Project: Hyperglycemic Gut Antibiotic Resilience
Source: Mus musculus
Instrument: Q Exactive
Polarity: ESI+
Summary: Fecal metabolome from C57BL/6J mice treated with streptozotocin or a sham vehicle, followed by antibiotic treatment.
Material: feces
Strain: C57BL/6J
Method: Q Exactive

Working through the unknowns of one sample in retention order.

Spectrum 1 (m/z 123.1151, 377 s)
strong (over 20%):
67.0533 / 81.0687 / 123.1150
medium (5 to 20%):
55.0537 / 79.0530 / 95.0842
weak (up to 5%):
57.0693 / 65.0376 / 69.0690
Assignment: Precursor loses C3H6 to 81.0687, C4H8 to 67.0533. By mass alone: 67.0533 C5H7+, 55.0537 C4H7+.

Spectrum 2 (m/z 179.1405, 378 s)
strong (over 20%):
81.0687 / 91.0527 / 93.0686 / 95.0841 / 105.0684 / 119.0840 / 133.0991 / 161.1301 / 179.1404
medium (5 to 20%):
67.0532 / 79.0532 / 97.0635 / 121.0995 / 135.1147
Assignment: Precursor loses H2O to 161.1301, C2H6O to 133.0991.

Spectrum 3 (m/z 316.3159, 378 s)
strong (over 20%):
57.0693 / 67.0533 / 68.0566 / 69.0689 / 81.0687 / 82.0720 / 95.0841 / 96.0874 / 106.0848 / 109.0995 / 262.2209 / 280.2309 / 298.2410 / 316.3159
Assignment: By mass alone: 67.0533 C5H7+, 57.0693 C4H9+.

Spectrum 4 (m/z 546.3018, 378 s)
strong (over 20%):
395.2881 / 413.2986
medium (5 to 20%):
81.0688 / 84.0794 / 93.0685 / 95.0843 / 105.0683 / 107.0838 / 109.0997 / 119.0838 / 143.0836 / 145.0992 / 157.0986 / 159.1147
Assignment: Not annotated.

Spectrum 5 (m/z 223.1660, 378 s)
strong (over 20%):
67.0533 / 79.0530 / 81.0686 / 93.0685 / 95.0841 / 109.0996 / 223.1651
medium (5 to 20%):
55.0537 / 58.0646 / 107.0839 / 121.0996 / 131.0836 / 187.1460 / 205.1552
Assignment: Precursor loses H2O to 205.1552. By mass alone: 58.0646 C3H8N+, 55.0537 C4H7+.

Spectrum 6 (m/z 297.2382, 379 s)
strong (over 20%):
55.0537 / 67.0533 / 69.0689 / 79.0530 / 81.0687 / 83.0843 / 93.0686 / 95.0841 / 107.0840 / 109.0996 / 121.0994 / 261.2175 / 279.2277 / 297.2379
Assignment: Precursor loses H2O to 279.2277, 2 H2O to 261.2175. By mass alone: 67.0533 C5H7+, 55.0537 C4H7+.

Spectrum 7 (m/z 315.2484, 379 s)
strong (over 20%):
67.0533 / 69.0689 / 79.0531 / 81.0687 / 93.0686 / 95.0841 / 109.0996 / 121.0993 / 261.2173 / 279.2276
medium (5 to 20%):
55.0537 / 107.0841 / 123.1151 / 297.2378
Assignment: Precursor loses H2O to 297.2378, 2 H2O to 279.2276, 3 H2O to 261.2173. By mass alone: 67.0533 C5H7+, 55.0537 C4H7+.

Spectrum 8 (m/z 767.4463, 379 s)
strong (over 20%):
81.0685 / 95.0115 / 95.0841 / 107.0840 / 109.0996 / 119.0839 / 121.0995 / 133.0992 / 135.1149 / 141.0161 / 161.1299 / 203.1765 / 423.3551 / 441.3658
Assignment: Unassigned.

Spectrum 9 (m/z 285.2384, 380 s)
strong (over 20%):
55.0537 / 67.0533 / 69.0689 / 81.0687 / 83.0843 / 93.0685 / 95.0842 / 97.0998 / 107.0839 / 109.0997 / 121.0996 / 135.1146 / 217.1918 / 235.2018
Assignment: By mass alone: 67.0533 C5H7+, 55.0537 C4H7+.

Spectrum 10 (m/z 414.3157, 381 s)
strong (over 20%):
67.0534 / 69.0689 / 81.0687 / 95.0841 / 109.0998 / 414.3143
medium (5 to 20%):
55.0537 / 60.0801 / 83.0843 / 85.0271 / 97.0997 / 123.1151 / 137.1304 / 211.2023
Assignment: By mass alone: 67.0534 C5H7+, 60.0801 C3H10N+, 55.0537 C4H7+.

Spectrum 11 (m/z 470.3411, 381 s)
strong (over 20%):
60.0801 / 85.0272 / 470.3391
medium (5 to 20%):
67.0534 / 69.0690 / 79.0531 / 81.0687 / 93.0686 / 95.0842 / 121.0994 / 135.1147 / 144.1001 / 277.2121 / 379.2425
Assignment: By mass alone: 69.0690 C5H9+, 67.0534 C5H7+, 60.0801 C3H10N+.

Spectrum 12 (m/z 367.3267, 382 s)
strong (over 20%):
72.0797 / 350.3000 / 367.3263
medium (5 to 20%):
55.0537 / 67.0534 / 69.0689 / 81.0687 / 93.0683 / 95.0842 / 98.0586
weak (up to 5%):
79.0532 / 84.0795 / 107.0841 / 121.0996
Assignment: Precursor loses NH3 to 350.3000. By mass alone: 67.0534 C5H7+, 55.0537 C4H7+.

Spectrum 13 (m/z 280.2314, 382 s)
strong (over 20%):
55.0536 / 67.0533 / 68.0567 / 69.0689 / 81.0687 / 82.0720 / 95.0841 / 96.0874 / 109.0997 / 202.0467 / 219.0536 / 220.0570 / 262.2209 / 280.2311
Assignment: Precursor loses H2O to 262.2209. By mass alone: 67.0533 C5H7+, 55.0536 C4H7+.

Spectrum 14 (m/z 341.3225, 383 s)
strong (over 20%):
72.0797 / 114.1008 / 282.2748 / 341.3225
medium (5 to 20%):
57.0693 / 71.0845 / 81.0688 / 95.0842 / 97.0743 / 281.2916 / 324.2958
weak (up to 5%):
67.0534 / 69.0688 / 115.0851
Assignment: Precursor loses NH3 to 324.2958. By mass alone: 67.0534 C5H7+, 57.0693 C4H9+.

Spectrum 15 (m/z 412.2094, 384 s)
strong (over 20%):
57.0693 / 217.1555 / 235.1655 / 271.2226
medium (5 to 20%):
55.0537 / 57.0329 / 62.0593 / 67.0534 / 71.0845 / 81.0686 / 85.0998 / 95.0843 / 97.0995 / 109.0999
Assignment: Best ion formula, uncertain: C17H35NO8P+.

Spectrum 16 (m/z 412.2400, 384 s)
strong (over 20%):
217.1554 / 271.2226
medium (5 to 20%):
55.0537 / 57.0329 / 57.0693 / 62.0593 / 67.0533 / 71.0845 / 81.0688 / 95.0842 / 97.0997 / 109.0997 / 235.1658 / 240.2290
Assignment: By mass alone: 67.0533 C5H7+, 62.0593 C2H8NO+, 57.0693 C4H9+, 57.0329 C3H5O+, 55.0537 C4H7+.

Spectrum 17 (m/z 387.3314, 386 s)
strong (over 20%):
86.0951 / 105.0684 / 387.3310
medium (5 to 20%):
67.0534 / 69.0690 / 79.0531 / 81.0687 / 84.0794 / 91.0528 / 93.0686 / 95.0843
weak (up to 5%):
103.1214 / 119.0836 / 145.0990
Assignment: By mass alone: 69.0690 C5H9+, 67.0534 C5H7+.

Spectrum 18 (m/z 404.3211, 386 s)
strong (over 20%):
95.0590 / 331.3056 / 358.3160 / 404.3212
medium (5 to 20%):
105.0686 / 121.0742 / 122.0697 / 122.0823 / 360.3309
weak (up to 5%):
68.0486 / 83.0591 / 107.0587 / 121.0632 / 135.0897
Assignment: Precursor loses CO2 to 360.3309, CH2O2 to 358.3160. By mass alone: 68.0486 C4H6N+.

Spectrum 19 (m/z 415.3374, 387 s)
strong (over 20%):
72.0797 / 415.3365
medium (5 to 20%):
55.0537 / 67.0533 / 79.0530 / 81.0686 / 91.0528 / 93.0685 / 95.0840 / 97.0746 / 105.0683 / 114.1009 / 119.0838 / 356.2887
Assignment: By mass alone: 67.0533 C5H7+, 55.0537 C4H7+.

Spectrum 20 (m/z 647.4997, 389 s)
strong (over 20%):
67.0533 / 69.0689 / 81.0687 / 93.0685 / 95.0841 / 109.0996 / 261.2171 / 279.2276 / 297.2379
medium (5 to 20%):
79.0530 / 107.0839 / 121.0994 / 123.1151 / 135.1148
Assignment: By mass alone: 67.0533 C5H7+.

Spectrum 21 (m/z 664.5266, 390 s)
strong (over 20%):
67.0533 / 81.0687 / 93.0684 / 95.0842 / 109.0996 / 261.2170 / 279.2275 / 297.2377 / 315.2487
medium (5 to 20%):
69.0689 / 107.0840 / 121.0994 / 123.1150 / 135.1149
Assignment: By mass alone: 67.0533 C5H7+.

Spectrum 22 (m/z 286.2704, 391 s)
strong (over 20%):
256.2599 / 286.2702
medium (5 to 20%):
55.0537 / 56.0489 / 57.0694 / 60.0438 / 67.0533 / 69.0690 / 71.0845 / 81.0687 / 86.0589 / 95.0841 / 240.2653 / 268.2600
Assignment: Precursor loses H2O to 268.2600, CH2O to 256.2599, CH2O2 to 240.2653. By mass alone: 69.0690 C5H9+, 67.0533 C5H7+, 60.0438 C2H6NO+, 57.0694 C4H9+, 56.0489 C3H6N+, 55.0537 C4H7+.

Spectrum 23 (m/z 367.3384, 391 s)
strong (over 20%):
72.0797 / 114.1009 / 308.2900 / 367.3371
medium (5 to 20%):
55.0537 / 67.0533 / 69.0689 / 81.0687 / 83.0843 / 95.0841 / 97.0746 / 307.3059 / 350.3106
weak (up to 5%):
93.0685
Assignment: Precursor loses NH3 to 350.3106. By mass alone: 67.0533 C5H7+, 55.0537 C4H7+.

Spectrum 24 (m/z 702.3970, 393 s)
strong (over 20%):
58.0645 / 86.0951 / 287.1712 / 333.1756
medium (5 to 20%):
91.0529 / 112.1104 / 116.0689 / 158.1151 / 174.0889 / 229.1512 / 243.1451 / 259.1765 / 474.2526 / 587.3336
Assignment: By mass alone: 58.0645 C3H8N+.

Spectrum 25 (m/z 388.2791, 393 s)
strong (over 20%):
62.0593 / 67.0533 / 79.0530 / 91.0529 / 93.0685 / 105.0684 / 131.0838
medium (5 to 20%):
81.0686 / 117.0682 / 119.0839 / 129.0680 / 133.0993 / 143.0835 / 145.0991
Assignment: By mass alone: 67.0533 C5H7+, 62.0593 C2H8NO+.

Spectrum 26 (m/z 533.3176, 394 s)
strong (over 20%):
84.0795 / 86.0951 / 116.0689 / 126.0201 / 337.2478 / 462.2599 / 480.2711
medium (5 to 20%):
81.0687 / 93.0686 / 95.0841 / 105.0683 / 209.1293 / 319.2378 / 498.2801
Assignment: Precursor loses H2O + NH3 to 498.2801.

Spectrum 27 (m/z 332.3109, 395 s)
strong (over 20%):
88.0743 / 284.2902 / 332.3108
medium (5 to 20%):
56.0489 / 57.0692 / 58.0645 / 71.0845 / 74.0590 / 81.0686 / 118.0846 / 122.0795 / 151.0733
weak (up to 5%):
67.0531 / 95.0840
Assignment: By mass alone: 58.0645 C3H8N+, 57.0692 C4H9+, 56.0489 C3H6N+.

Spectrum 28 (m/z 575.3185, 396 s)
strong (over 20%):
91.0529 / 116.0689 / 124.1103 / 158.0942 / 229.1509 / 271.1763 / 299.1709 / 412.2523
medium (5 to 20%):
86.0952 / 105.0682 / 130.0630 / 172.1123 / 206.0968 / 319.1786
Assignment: By mass alone: 172.1123 C12H14N+.

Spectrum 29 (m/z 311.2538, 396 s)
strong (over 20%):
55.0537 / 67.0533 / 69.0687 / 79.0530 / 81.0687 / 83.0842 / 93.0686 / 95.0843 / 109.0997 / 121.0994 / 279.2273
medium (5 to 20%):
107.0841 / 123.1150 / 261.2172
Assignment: Precursor loses CH4O to 279.2273. By mass alone: 67.0533 C5H7+, 55.0537 C4H7+.
